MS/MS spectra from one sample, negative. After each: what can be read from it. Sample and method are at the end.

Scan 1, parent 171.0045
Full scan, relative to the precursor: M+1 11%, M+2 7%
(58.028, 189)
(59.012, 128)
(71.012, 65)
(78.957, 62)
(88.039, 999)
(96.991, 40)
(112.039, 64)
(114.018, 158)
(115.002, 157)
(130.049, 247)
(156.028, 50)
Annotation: Ion formula C3H8O6P-; adduct and structure open. This scan alone may not settle the call. Retention 490 s. Collision energy 35.

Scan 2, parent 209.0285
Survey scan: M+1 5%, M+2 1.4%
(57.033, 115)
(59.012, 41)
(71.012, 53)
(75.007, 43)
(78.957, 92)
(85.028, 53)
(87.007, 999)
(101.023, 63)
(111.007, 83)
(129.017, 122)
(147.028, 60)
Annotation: Ion formula probably C6H9O8-. Another ion of the same compound would help confirm this. Much of the strong signal is not assigned to this ion. Retention 493 s. Collision energy 35.

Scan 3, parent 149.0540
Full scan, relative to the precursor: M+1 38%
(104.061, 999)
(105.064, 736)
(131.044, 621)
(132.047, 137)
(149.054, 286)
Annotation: Precursor loses H2O to 131.044, CO2 to 105.064. Retention 493 s. Collision energy 40.

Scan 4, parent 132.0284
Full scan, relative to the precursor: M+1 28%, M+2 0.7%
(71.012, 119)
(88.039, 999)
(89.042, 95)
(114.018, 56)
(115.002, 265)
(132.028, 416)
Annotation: Precursor loses NH3 to 115.002, CO2 to 88.039. Retention 496 s. Collision energy 35.

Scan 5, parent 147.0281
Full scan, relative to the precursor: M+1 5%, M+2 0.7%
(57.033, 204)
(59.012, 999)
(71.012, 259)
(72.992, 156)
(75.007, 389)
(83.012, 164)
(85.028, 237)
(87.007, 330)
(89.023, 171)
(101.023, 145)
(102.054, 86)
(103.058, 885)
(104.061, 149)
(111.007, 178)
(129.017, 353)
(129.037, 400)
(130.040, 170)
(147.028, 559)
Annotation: Ion formula C5H7O5-; adduct and structure open. This scan alone may not settle the call. Much of the strong signal is not assigned to this ion. Retention 496 s. Collision energy 35.

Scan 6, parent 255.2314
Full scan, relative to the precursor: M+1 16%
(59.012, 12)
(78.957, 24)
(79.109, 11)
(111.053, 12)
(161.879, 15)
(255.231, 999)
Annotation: Ion formula probably C16H31O2-. Retention 496 s. Collision energy 35.

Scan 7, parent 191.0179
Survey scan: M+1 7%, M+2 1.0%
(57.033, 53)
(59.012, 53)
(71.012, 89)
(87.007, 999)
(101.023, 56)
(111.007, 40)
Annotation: Likely formula C6H8O7 ([M-H]-, ion C6H7O7-). Much of the strong signal is not assigned to this ion. Retention 499 s. Collision energy 35.

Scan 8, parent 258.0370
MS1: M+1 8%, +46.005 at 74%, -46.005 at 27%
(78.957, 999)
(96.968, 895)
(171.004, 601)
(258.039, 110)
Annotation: Ion formula probably C6H13NO8P-. This scan alone may not settle the call. Much of the strong signal is not assigned to this ion. Retention 500 s. Collision energy 35.

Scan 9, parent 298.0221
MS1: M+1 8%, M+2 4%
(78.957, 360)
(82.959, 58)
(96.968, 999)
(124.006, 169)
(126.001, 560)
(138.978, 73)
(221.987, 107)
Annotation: Likely inorganic or metal-containing ion. This scan alone may not settle the call. Estimated probability 0.78. Retention 506 s. Collision energy 35.

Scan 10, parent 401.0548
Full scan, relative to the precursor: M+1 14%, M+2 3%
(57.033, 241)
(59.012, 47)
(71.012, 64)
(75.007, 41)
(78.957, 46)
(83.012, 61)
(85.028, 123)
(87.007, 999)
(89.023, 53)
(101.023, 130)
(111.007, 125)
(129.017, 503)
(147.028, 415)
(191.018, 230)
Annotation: Ion formula probably C12H17O15-. Another ion of the same compound would help confirm this. Much of the strong signal is not assigned to this ion. Retention 509 s. Collision energy 35.

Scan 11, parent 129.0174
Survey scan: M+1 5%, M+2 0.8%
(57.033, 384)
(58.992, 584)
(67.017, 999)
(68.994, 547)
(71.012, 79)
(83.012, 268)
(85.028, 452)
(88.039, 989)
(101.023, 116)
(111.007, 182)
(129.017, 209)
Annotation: Precursor loses H2O to 111.007, CO to 101.023, CO2 to 85.028, CH2O2 to 83.012. Retention 512 s. Collision energy 35.

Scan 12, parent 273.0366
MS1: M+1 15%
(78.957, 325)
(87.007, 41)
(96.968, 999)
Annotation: Ion formula C7H14O9P-; adduct and structure open. This scan alone may not settle the call. Much of the strong signal is not assigned to this ion. Retention 512 s. Collision energy 35.

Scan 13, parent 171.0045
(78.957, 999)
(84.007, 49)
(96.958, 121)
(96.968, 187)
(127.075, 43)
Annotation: Ion formula C3H8O6P-; adduct and structure open. Much of the strong signal is not assigned to this ion. The spectrum may be mixed. Retention 515 s. Collision energy 35.

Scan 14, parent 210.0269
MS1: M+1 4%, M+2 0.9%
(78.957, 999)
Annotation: Ion formula C4H9N3O5P-; adduct and structure open. This scan alone may not settle the call. Much of the strong signal is not assigned to this ion. Retention 519 s. Collision energy 35.

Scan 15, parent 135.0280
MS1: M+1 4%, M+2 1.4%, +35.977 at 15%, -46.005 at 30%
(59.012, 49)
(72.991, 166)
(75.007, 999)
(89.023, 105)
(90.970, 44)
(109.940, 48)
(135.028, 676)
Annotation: Precursor loses CH2O2 to 89.023, C2H4O2 to 75.007. Retention 519 s. Collision energy 35.

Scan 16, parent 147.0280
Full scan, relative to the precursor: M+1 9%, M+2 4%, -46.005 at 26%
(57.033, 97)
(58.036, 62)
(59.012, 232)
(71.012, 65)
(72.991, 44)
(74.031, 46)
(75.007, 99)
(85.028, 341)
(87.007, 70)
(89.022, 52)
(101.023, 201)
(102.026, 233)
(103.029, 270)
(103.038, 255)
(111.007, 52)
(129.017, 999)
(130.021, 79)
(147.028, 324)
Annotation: Ion formula C5H7O5-; adduct and structure open. Retention 522 s. Collision energy 35.

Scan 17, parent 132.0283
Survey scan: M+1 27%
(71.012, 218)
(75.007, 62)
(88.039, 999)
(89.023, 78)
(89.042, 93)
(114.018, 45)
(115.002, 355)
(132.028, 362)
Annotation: Precursor loses NH3 to 115.002, CO2 to 88.039. Retention 522 s. Collision energy 35.

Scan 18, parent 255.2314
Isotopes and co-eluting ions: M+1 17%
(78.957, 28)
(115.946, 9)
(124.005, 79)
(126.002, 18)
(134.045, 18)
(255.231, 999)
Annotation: Ion formula probably C16H31O2-. This scan alone may not settle the call. Retention 525 s. Collision energy 35.

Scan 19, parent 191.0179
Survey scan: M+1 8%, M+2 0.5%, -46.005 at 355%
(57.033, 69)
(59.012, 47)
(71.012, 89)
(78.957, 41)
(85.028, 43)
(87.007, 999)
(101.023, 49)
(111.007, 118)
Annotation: Ion formula C6H7O7-; adduct and structure open. Much of the strong signal is not assigned to this ion. Retention 528 s. Collision energy 35.

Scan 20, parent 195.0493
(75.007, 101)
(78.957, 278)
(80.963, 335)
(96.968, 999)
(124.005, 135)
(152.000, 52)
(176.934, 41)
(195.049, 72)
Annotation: Ion formula C6H11O7-; adduct and structure open. This scan alone may not settle the call. Much of the strong signal is not assigned to this ion. The spectrum may be mixed. Retention 531 s. Collision energy 35.

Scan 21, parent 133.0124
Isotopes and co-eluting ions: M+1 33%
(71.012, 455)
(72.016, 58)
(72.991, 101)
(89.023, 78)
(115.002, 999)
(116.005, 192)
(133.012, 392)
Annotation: Precursor loses H2O to 115.002, C2H4O2 to 72.991. Retention 534 s. Collision energy 35.

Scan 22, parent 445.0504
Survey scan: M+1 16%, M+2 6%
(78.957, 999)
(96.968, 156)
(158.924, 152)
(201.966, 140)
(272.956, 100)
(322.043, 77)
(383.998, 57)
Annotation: [M-H]- of C11H20N4O11P2, probably Cdp-ethanolamine, NCCOP(=O)(O)OP(=O)(O)OCC1OC(n2ccc(N)nc2=O)C(O)C1O. Much of the strong signal is not assigned to this ion. Retention 538 s. Collision energy 35.

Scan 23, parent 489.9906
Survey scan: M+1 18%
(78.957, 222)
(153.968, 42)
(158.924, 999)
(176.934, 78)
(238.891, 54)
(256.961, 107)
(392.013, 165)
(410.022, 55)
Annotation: Tentatively Deoxyadenosine triphosphate, Nc1ncnc2c1ncn2C1CC(O)C(COP(=O)(O)OP(=O)(O)OP(=O)(O)O)O1 (C10H16N5O12P3, [M-H]-). Much of the strong signal is not assigned to this ion. Retention 538 s. Collision energy 35.

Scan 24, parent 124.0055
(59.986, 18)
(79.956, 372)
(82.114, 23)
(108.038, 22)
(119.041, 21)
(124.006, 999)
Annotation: Likely inorganic or metal-containing ion. Estimated probability 0.65. Retention 541 s. Collision energy 35.

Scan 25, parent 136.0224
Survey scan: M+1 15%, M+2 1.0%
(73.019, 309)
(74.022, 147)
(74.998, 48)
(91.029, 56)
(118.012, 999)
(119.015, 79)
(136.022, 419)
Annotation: Precursor loses H2O to 118.012. Retention 541 s. Collision energy 35.

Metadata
Sample origin: Mus musculus
Mass spectrometer: Thermo Q Exactive Orbitrap
Health: normal pregnancy (euglycemic)
Genotype: wild type dam
Treatment: 13C-glucose infusion of dam for 3 hours
Material: fetal brain
Time: embryonic day 12
Sample: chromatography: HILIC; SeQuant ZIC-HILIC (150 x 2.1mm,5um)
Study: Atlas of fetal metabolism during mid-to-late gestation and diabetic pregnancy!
